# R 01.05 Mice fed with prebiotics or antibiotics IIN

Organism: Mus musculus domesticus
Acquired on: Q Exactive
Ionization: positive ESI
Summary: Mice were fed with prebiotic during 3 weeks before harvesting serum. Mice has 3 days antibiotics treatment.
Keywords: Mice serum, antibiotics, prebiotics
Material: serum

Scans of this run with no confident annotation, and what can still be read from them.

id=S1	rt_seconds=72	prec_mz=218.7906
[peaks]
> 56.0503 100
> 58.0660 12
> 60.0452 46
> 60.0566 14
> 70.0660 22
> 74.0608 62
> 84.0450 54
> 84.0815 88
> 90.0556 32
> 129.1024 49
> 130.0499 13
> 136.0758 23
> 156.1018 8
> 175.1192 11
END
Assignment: No confident formula. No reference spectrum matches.

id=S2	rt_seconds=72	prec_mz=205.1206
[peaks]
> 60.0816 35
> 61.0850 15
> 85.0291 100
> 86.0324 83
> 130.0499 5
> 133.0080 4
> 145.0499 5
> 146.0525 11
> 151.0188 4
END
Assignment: Small ions: 85.0291 C4H5O2+, 60.0816 C3H10N+. Often a marker: 85.0291 (the acylcarnitine marker); isomers are possible. No confident formula. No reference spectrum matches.

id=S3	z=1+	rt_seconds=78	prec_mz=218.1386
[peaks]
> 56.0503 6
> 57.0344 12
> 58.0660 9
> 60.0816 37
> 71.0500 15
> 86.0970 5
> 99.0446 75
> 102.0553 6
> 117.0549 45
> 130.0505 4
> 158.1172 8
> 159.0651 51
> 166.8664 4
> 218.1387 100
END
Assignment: C10H20NO4+; most likely C10H20NO4 as [M]+. No structure assigned. Confidence 0.80.
Annotated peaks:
  218.1387 C10H20NO4+ (precursor)
  159.0651 C7H11O4+
  130.0505 C5H8NO3+
  117.0549 C5H9O3+
  102.0553 C4H8NO2+
  99.0446 C5H7O2+
  86.0970 C5H12N+
  71.0500 C4H7O+
  60.0816 C3H10N+
  58.0660 C3H8N+
  57.0344 C3H5O+
  56.0503 C3H6N+

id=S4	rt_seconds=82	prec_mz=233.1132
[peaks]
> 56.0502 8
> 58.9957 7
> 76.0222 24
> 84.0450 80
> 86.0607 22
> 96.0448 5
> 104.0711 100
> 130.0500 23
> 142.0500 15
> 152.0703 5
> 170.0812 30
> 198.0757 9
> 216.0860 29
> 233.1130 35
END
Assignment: [M+H]+ of C9H16N2O5; best candidate, uncertain: CC(CNC(=O)CCC(N)C(=O)O)C(=O)O. Class: Carboxylic acids and derivatives. Confidence 0.55.
Annotated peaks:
  233.1130 C9H17N2O5+ (precursor)
  170.0812 C8H12NO3+
  152.0703 C8H10NO2+
  142.0500 C6H8NO3+
  130.0500 C5H8NO3+
  104.0711 C4H10NO2+
  96.0448 C5H6NO+
  86.0607 C4H8NO+
  84.0450 C4H6NO+
  56.0502 C3H6N+
Ranked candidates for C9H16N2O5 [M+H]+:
  CC(CNC(=O)CCC(N)C(=O)O)C(=O)O (55%)
  gamma-Glutamyl-GABA, NC(CCC(=O)NCCCC(=O)O)C(=O)O (14%)
  not listed (31%)

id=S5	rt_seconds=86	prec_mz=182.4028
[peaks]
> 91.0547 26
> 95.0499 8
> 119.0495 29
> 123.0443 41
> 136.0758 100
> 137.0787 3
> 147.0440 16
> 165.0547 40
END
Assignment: No confident formula. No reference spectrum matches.

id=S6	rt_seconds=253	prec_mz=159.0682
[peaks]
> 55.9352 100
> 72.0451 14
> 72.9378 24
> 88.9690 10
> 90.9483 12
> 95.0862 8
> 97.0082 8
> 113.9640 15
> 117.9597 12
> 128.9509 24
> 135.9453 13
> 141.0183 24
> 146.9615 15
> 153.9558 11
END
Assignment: Small ions: 95.0862 C7H11+. No confident formula. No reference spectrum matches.

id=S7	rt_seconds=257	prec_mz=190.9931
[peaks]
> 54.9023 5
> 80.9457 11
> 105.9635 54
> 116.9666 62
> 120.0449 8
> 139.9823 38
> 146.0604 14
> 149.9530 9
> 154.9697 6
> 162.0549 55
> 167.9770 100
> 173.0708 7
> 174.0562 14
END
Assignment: Reads as inorganic or metal-containing ion. Confidence 0.80.

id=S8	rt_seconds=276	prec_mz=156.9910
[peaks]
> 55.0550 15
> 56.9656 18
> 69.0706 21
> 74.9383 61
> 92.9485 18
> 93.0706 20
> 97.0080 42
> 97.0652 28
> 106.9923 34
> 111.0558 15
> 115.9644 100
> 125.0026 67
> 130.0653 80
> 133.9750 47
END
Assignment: Reads as inorganic or metal-containing ion. This scan alone may not settle the call. Confidence 0.78.
